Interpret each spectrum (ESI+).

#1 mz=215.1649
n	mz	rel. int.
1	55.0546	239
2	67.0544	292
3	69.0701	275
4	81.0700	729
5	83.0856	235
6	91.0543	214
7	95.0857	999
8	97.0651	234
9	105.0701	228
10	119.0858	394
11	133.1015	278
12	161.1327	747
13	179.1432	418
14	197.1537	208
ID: Likely formula C12H22O3 ([M+H]+, ion C12H23O3+). (p = 0.86). It comes off at 281 s.
Fragment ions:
55.0546 = C4H7+
67.0544 = C5H7+
69.0701 = C5H9+
81.0700 = C6H9+
83.0856 = C6H11+
91.0543 = C7H7+
95.0857 = C7H11+
97.0651 = C6H9O+
105.0701 = C8H9+
119.0858 = C9H11+ (loss of C3H12O3)
133.1015 = C10H13+ (loss of C2H10O3)
161.1327 = C12H17+ (loss of 3 H2O)
179.1432 = C12H19O+ (loss of 2 H2O)
197.1537 = C12H21O2+ (loss of H2O)

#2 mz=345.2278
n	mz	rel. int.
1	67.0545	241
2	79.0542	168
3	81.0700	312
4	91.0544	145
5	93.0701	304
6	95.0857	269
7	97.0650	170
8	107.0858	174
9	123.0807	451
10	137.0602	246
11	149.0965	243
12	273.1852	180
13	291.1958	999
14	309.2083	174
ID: Likely formula C18H32O6 ([M+H]+, ion C18H33O6+). (p = 0.90). It comes off at 305 s.
Structure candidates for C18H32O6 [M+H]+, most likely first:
delta14-10-PhytoF, CCC(O)C=CC1OC(C(O)CCCCCCCC(=O)O)CC1O (7%)
FA 18:2+4O, CCC(O)C1CC(O)C(C=CC(O)CCCCCCCC(=O)O)O1 (6%)
delta10-13-PhytoF, CCC1OC(C(O)C=CC(O)CCCCCCCC(=O)O)CC1O (4%)
delta14-9-PhytoF, CCC(O)C=CC(O)C1CC(O)C(CCCCCCCC(=O)O)O1 (4%)
none of these (79%)
Fragment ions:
67.0545 = C5H7+
79.0542 = C6H7+
81.0700 = C6H9+
91.0544 = C7H7+
93.0701 = C7H9+
95.0857 = C7H11+
97.0650 = C6H9O+
107.0858 = C8H11+
123.0807 = C8H11O+
137.0602 = C8H9O2+
149.0965 = C10H13O+
273.1852 = C18H25O2+ (loss of H8O4)
291.1958 = C18H27O3+ (loss of 3 H2O)

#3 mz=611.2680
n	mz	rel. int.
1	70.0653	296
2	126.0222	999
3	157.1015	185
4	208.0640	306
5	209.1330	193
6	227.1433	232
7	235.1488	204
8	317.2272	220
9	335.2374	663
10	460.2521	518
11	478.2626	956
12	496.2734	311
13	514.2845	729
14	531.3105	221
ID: Likely formula C26H43NO10S2 ([M+NH4]+, ion C26H47N2O10S2+). (p = 0.85). It comes off at 297 s.
Structure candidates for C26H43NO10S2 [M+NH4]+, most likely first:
CC(CCC(=O)NCCS(=O)(=O)O)C1CCC2C3C(=O)CC4CC(OS(=O)(=O)O)CCC4(C)C3CC(O)C12C (in silico) (6%)
CC(CCC(=O)NCCS(=O)(=O)O)C1CCC2C3C(OS(=O)(=O)O)CC4CC(=O)CCC4(C)C3CC(O)C12C (in silico) (4%)
none of these (90%)
Fragment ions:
70.0653 = C4H8N+
126.0222 = C2H8NO3S+
157.1015 = C12H13+
208.0640 = C7H14NO4S+
227.1433 = C16H19O+
514.2845 = C26H44NO7S+ (loss of H3NO3S)
531.3105 = C26H47N2O7S+ (loss of SO3)

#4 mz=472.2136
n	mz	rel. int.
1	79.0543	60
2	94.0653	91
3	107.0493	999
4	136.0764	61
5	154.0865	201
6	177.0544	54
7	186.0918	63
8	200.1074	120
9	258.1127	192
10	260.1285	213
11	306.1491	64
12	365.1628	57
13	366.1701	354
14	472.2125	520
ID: Ranked ion formulas (unconfirmed): C29H30NO5+ 0.74. Top candidate: [M+H]+ of C29H29NO5. If C29H30NO5+: main product ions: 366.1701 C22H24NO4+, 306.1491 C20H20NO2+, 260.1285 C15H18NO3+, 258.1127 C15H16NO3+, 200.1074 C13H14NO+, 186.0918 C12H12NO+, 177.0544 C10H9O3+, 154.0865 C8H12NO2+, 136.0764 C8H10NO+, 107.0493 C7H7O+, 94.0653 C6H8N+, 79.0543 C6H7+. It comes off at 288 s.

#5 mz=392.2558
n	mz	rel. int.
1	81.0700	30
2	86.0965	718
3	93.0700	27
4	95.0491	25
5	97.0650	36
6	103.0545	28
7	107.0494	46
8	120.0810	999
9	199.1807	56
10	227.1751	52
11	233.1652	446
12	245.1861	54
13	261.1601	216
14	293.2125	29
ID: Tentatively Phe-Leu-Ile, CCC(C)C(NC(=O)C(CC(C)C)NC(=O)C(N)Cc1ccccc1)C(=O)O or a related isomer (C21H33N3O4, [M+H]+). (p = 0.52). It comes off at 284 s.
Fragment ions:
86.0965 = C5H12N+
107.0494 = C7H7O+
120.0810 = C8H10N+
199.1807 = C11H23N2O+
227.1751 = C12H23N2O2+
233.1652 = C14H21N2O+
245.1861 = C12H25N2O3+
261.1601 = C15H21N2O2+

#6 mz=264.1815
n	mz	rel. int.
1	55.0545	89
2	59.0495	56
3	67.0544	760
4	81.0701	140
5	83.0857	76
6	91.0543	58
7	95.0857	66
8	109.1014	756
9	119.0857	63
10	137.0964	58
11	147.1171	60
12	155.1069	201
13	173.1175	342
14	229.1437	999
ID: A weak lead: MG 9:1;O, C12H22O5, [M+NH4]+. (p = 0.55). It comes off at 280 s.
Fragment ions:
55.0545 = C4H7+
59.0495 = C3H7O+
67.0544 = C5H7+
81.0701 = C6H9+
83.0857 = C6H11+
91.0543 = C7H7+
95.0857 = C7H11+
109.1014 = C8H13+
119.0857 = C9H11+
137.0964 = C9H13O+
147.1171 = C11H15+
155.1069 = C9H15O2+
173.1175 = C9H17O3+ (loss of C3H9NO2)
229.1437 = C12H21O4+ (loss of H2O + NH3)

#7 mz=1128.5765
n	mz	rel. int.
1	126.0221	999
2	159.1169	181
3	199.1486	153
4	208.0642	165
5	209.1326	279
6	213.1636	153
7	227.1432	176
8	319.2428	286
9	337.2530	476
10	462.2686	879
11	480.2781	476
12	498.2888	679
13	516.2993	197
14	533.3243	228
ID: By mass alone: 159.1169 C12H15+. It comes off at 303 s.

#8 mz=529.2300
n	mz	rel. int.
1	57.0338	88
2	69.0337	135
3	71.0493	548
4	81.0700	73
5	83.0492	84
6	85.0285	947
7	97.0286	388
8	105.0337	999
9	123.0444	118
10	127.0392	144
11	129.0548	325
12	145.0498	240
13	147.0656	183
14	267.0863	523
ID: Tentative composition C25H37O12+. (p = 0.51). It comes off at 282 s.
Fragment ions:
57.0338 = C3H5O+
69.0337 = C4H5O+
71.0493 = C4H7O+
81.0700 = C6H9+
83.0492 = C5H7O+
85.0285 = C4H5O2+
97.0286 = C5H5O2+
105.0337 = C7H5O+
123.0444 = C7H7O2+
127.0392 = C6H7O3+
129.0548 = C6H9O3+
145.0498 = C6H9O4+
147.0656 = C6H11O4+
267.0863 = C13H15O6+

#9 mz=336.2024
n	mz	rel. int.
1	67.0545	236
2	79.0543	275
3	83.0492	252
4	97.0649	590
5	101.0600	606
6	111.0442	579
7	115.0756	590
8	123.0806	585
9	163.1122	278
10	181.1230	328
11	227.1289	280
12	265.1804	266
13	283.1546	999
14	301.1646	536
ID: Tentative composition C15H30NO7+. (p = 0.78). It comes off at 280 s.
Fragment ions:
67.0545 = C5H7+
79.0543 = C6H7+
83.0492 = C5H7O+
97.0649 = C6H9O+
101.0600 = C5H9O2+
111.0442 = C6H7O2+
115.0756 = C6H11O2+
123.0806 = C8H11O+
163.1122 = C11H15O+
181.1230 = C11H17O2+
227.1289 = C12H19O4+
283.1546 = C15H23O5+ (loss of 2 H2O + NH3)
301.1646 = C15H25O6+ (loss of H2O + NH3)

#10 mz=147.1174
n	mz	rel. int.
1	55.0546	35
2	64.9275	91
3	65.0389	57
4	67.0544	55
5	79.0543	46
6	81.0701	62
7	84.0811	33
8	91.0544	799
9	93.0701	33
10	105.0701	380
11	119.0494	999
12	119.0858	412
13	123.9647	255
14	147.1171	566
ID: Ion formula C11H15+; adduct and structure open. May be an in-source fragment. (p = 1.00). It comes off at 279 s.
Fragment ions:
65.0389 = C5H5+ (loss of C6H10)
67.0544 = C5H7+ (loss of C6H8)
79.0543 = C6H7+ (loss of C5H8)
81.0701 = C6H9+ (loss of C5H6)
91.0544 = C7H7+ (loss of C4H8)
105.0701 = C8H9+ (loss of C3H6)
119.0858 = C9H11+ (loss of C2H4)
147.1171 = C11H15+ (precursor)

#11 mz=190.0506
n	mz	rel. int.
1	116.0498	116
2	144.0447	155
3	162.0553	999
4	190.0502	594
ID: [M+H]+ of C10H7NO3, probably Kynurenic acid, O=C(O)c1cc(=O)c2ccccc2[nH]1. (p = 0.79). It comes off at 278 s.
Structure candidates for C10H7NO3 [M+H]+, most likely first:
Kynurenic acid, O=C(O)c1cc(=O)c2ccccc2[nH]1 (79%)
8-hydroxy-2-quinolinecarboxylic acid, O=C(O)c1ccc2cccc(O)c2n1 (5%)
none of these (16%)
Fragment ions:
116.0498 = C8H6N+ (loss of C2H2O3)
144.0447 = C9H6NO+ (loss of CH2O2)
162.0553 = C9H8NO2+ (loss of CO)
190.0502 = C10H8NO3+ (precursor)

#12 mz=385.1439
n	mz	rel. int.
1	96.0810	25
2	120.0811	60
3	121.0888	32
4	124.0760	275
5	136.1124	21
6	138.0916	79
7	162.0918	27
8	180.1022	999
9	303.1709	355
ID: Ranked ion formulas (unconfirmed): C17H25N2O6S+ 0.72. Top candidate: [M+H]+ of C17H24N2O6S. If C17H25N2O6S+: peaks explained: 303.1709 C17H23N2O3+, 180.1022 C10H14NO2+, 138.0916 C8H12NO+, 124.0760 C7H10NO+, 120.0811 C8H10N+. It comes off at 276 s.

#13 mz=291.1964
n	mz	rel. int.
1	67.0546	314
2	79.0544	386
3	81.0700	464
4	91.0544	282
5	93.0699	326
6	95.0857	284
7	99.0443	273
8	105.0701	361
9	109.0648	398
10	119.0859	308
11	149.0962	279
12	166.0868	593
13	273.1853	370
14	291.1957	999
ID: Ion formula C18H27O3+; adduct and structure open. May be an in-source fragment. (p = 1.00). It comes off at 303 s.
Fragment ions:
67.0546 = C5H7+
79.0544 = C6H7+
81.0700 = C6H9+
91.0544 = C7H7+
93.0699 = C7H9+
95.0857 = C7H11+
99.0443 = C5H7O2+
105.0701 = C8H9+
109.0648 = C7H9O+
119.0859 = C9H11+
149.0962 = C10H13O+
273.1853 = C18H25O2+ (loss of H2O)
291.1957 = C18H27O3+ (precursor)

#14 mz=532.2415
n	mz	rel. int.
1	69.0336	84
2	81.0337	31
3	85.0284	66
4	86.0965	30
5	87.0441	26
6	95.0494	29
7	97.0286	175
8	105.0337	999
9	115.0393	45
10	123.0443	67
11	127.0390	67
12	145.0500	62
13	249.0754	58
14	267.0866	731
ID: Likely formula C24H34O12 ([M+NH4]+, ion C24H38NO12+). (p = 0.82). It comes off at 274 s.
Fragment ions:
69.0336 = C4H5O+
85.0284 = C4H5O2+
97.0286 = C5H5O2+
105.0337 = C7H5O+
115.0393 = C5H7O3+
123.0443 = C7H7O2+
127.0390 = C6H7O3+
145.0500 = C6H9O4+
249.0754 = C13H13O5+
267.0866 = C13H15O6+

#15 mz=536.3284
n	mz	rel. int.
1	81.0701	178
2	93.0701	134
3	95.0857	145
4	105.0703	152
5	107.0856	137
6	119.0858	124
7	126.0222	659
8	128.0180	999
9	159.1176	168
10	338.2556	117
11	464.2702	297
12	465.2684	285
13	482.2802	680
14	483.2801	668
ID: By mass alone: 159.1176 C12H15+, 119.0858 C9H11+, 107.0856 C8H11+, 105.0703 C8H9+, 95.0857 C7H11+, 93.0701 C7H9+, 81.0701 C6H9+. It comes off at 303 s.

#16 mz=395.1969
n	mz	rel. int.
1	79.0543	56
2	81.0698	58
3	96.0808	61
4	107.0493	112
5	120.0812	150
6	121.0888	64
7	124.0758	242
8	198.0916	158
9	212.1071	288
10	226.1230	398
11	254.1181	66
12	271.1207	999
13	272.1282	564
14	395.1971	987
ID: Likely formula C23H26N2O4 ([M+H]+, ion C23H27N2O4+). A better scan would help confirm this. (p = 0.72). It comes off at 306 s.
Fragment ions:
79.0543 = C6H7+
81.0698 = C6H9+
96.0808 = C6H10N+
107.0493 = C7H7O+
120.0812 = C8H10N+
124.0758 = C7H10NO+
198.0916 = C13H12NO+
212.1071 = C14H14NO+
226.1230 = C15H16NO+
254.1181 = C16H16NO2+
271.1207 = C16H17NO3+•
272.1282 = C16H18NO3+
395.1971 = C23H27N2O4+ (precursor)

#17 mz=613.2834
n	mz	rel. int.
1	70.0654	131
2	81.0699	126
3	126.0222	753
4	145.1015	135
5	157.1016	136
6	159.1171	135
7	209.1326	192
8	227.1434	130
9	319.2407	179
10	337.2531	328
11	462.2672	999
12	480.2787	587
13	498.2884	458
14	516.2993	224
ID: Tentatively 3-Sulfocholyltaurine, CC(CCC(=O)NCCS(=O)(=O)O)C1CCC2C3C(O)CC4CC(OS(=O)(=O)O)CCC4(C)C3CC(O)C12C or a related isomer (C26H45NO10S2, [M+NH4]+). (p = 0.52). It comes off at 281 s.
Structure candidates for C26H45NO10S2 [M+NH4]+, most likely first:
3-Sulfocholyltaurine, CC(CCC(=O)NCCS(=O)(=O)O)C1CCC2C3C(O)CC4CC(OS(=O)(=O)O)CCC4(C)C3CC(O)C12C (26%)
CC(CCC(=O)NCCS(=O)(=O)O)C1CCC2C3C(OS(=O)(=O)O)CC4CC(O)CCC4(C)C3CC(O)C12C (16%)
none of these (58%)
Fragment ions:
70.0654 = C4H8N+
81.0699 = C6H9+
126.0222 = C2H8NO3S+
145.1015 = C11H13+
157.1016 = C12H13+
159.1171 = C12H15+
227.1434 = C16H19O+
319.2407 = C16H35N2O2S+
516.2993 = C26H46NO7S+ (loss of H3NO3S)

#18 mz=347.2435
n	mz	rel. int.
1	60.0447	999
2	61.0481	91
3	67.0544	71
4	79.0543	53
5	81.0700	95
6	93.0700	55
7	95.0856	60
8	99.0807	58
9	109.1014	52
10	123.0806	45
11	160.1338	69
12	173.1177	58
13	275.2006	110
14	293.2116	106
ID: Ion formula C18H35O6+; adduct and structure open. A better scan would help confirm this. Some main peaks are unassigned, so the spectrum may be mixed. It comes off at 297 s.

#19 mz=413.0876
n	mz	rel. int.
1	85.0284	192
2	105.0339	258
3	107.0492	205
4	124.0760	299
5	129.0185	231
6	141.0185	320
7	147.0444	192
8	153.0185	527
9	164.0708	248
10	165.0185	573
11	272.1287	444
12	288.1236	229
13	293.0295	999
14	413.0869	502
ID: Tentative composition C21H17O9+. (p = 0.53). It comes off at 307 s.
Fragment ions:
85.0284 = C4H5O2+
105.0339 = C7H5O+
107.0492 = C7H7O+
129.0185 = C5H5O4+
141.0185 = C6H5O4+
147.0444 = C9H7O2+
153.0185 = C7H5O4+
165.0185 = C8H5O4+
293.0295 = C13H9O8+
413.0869 = C21H17O9+ (precursor)

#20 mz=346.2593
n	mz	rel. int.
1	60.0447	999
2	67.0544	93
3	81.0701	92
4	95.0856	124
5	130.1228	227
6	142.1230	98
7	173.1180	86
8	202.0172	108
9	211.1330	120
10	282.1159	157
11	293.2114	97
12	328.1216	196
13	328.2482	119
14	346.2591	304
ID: Ion formula C18H36NO5+; adduct and structure open. A better scan would help confirm this. (p = 0.94). It comes off at 290 s.
Fragment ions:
67.0544 = C5H7+
81.0701 = C6H9+
95.0856 = C7H11+
173.1180 = C9H17O3+
293.2114 = C18H29O3+ (loss of 2 H2O + NH3)
328.2482 = C18H34NO4+ (loss of H2O)
346.2591 = C18H36NO5+ (precursor)

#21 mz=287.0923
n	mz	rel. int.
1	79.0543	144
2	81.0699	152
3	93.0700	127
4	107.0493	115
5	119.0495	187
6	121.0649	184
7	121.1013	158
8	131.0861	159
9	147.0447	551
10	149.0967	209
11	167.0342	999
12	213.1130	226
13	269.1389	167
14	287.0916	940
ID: [M+H]+ of C16H14O5, probably Sakuranetin, COc1cc(O)c2c(c1)OC(c1ccc(O)cc1)CC2=O. (p = 0.80). It comes off at 277 s.
Structure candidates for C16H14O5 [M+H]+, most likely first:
Sakuranetin, COc1cc(O)c2c(c1)OC(c1ccc(O)cc1)CC2=O (80%)
Poriol, Cc1c(O)cc2c(c1O)C(=O)CC(c1ccc(O)cc1)O2 (6%)
5,7,4'-trihydroxy-8-methylflavanone, Cc1c(O)cc(O)c2c1OC(c1ccc(O)cc1)CC2=O (3%)
none of these (11%)
Fragment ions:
79.0543 = C6H7+
81.0699 = C6H9+
93.0700 = C7H9+
107.0493 = C7H7O+
119.0495 = C8H7O+
121.0649 = C8H9O+
131.0861 = C10H11+
147.0447 = C9H7O2+
167.0342 = C8H7O4+
287.0916 = C16H15O5+ (precursor)

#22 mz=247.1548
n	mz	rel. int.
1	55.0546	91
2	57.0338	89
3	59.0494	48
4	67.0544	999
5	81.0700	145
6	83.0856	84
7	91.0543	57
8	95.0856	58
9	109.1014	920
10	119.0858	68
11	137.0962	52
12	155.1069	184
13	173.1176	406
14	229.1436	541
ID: A weak lead: MG 9:1;O, C12H22O5, [M+H]+. (p = 0.61). It comes off at 288 s.
Fragment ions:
55.0546 = C4H7+
57.0338 = C3H5O+
59.0494 = C3H7O+
67.0544 = C5H7+
81.0700 = C6H9+
83.0856 = C6H11+
91.0543 = C7H7+
95.0856 = C7H11+
109.1014 = C8H13+
119.0858 = C9H11+
137.0962 = C9H13O+
155.1069 = C9H15O2+ (loss of C3H8O3)
173.1176 = C9H17O3+ (loss of C3H6O2)
229.1436 = C12H21O4+ (loss of H2O)

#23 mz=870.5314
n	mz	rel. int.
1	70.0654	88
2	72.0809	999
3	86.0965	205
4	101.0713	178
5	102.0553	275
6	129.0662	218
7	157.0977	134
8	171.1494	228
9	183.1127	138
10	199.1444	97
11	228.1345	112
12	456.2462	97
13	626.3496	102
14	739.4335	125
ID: By mass alone: 157.0977 C7H13N2O2+, 129.0662 C5H9N2O2+, 102.0553 C4H8NO2+, 101.0713 C4H9N2O+, 86.0965 C5H12N+, 72.0809 C4H10N+, 70.0654 C4H8N+. It comes off at 285 s.

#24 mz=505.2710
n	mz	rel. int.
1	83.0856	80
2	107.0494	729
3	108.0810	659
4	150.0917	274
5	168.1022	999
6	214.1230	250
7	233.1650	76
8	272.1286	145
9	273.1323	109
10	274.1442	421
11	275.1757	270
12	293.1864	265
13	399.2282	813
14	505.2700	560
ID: Tentative composition C30H37N2O5+. (p = 0.77). It comes off at 293 s.
Fragment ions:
83.0856 = C6H11+
107.0494 = C7H7O+
108.0810 = C7H10N+
150.0917 = C9H12NO+
168.1022 = C9H14NO2+
214.1230 = C14H16NO+
233.1650 = C14H21N2O+
272.1286 = C16H18NO3+
274.1442 = C16H20NO3+
275.1757 = C16H23N2O2+
293.1864 = C16H25N2O3+
399.2282 = C23H31N2O4+
505.2700 = C30H37N2O5+ (precursor)

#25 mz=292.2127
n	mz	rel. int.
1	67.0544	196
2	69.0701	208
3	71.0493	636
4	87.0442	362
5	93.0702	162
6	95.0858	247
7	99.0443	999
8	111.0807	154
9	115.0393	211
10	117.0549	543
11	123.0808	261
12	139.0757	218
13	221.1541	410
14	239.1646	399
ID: A weak lead: FA 14:1;O3, C14H26O5, [M+NH4]+. (p = 0.72). It comes off at 289 s.
Fragment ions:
67.0544 = C5H7+
69.0701 = C5H9+
71.0493 = C4H7O+
87.0442 = C4H7O2+
93.0702 = C7H9+
95.0858 = C7H11+
99.0443 = C5H7O2+
111.0807 = C7H11O+
115.0393 = C5H7O3+
117.0549 = C5H9O3+
123.0808 = C8H11O+
139.0757 = C8H11O2+
221.1541 = C14H21O2+ (loss of H9NO3)
239.1646 = C14H23O3+ (loss of 2 H2O + NH3)

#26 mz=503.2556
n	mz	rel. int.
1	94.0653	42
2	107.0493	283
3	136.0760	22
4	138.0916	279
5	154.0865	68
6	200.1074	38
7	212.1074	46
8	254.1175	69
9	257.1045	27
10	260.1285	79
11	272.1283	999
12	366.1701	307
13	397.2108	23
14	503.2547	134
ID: Tentative composition C30H35N2O5+. (p = 0.64). It comes off at 287 s.
Fragment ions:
94.0653 = C6H8N+
107.0493 = C7H7O+
138.0916 = C8H12NO+
154.0865 = C8H12NO2+
212.1074 = C14H14NO+
254.1175 = C16H16NO2+
260.1285 = C15H18NO3+
272.1283 = C16H18NO3+
366.1701 = C22H24NO4+
503.2547 = C30H35N2O5+ (precursor)

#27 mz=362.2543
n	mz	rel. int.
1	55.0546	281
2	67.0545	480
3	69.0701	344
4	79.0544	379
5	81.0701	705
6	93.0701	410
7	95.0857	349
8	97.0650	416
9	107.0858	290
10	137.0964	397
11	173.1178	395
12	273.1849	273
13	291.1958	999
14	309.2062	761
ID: Tentatively delta14-9-PhytoF, CCC(O)C=CC(O)C1CC(O)C(CCCCCCCC(=O)O)O1 or a related isomer (C18H32O6, [M+NH4]+). (p = 0.53). It comes off at 291 s.
Structure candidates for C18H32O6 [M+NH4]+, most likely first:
delta14-10-PhytoF, CCC(O)C=CC1OC(C(O)CCCCCCCC(=O)O)CC1O (12%)
delta14-9-PhytoF, CCC(O)C=CC(O)C1CC(O)C(CCCCCCCC(=O)O)O1 (6%)
FA 18:2+4O, CCC(O)C1CC(O)C(C=CC(O)CCCCCCCC(=O)O)O1 (6%)
delta10-13-PhytoF, CCC1OC(C(O)C=CC(O)CCCCCCCC(=O)O)CC1O (5%)
none of these (71%)
Fragment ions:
55.0546 = C4H7+
67.0545 = C5H7+
69.0701 = C5H9+
79.0544 = C6H7+
81.0701 = C6H9+
93.0701 = C7H9+
95.0857 = C7H11+
97.0650 = C6H9O+
107.0858 = C8H11+
137.0964 = C9H13O+
173.1178 = C9H17O3+
273.1849 = C18H25O2+ (loss of H11NO4)
291.1958 = C18H27O3+ (loss of H9NO3)
309.2062 = C18H29O4+ (loss of 2 H2O + NH3)

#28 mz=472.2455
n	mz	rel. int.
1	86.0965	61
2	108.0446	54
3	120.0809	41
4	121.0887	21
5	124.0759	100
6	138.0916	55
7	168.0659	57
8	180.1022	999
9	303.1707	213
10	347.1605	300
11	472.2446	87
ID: Tentative composition C25H34N3O6+. A better scan would help confirm this. (p = 0.88). It comes off at 299 s.
Fragment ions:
86.0965 = C5H12N+
108.0446 = C6H6NO+
120.0809 = C8H10N+
124.0759 = C7H10NO+
138.0916 = C8H12NO+
168.0659 = C8H10NO3+
180.1022 = C10H14NO2+
303.1707 = C17H23N2O3+
347.1605 = C18H23N2O5+
472.2446 = C25H34N3O6+ (precursor)

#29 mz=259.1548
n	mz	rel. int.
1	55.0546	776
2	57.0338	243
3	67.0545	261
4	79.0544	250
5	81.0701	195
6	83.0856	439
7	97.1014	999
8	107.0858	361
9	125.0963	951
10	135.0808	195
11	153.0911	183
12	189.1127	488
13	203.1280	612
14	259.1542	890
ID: Likely formula C13H22O5 ([M+H]+, ion C13H23O5+). Class: Fatty Acyls. (p = 0.87). It comes off at 308 s.
Structure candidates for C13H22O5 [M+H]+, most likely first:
COC(=O)CCCCCCCC(=O)OCC1CO1 (in silico) (5%)
9-[(3-methyloxiran-2-yl)methoxy]-9-oxononanoic acid, CC1OC1COC(=O)CCCCCCCC(=O)O (4%)
10-(oxiran-2-ylmethoxy)-10-oxodecanoic acid, O=C(O)CCCCCCCCC(=O)OCC1CO1 (3%)
none of these (88%)
Fragment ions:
55.0546 = C4H7+
57.0338 = C3H5O+
67.0545 = C5H7+
79.0544 = C6H7+
81.0701 = C6H9+
83.0856 = C6H11+
97.1014 = C7H13+
107.0858 = C8H11+
125.0963 = C8H13O+
135.0808 = C9H11O+
153.0911 = C9H13O2+
189.1127 = C9H17O4+ (loss of C4H6O)
203.1280 = C10H19O4+ (loss of C3H4O)
259.1542 = C13H23O5+ (precursor)

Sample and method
Organism or sample type: Mus musculus
Mass spectrometer: Q Exactive
Study: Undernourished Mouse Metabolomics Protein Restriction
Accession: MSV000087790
